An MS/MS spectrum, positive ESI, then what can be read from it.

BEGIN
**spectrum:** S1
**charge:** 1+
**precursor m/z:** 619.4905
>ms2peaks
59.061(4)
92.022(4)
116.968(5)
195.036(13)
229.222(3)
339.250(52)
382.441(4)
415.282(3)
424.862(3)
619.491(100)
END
Tentative composition C36H68NaO6+. A better scan would help confirm this. Observed at 9.0 min.

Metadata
Source: Homo sapiens
Mass spectrometer: Q-Exactive MS
Study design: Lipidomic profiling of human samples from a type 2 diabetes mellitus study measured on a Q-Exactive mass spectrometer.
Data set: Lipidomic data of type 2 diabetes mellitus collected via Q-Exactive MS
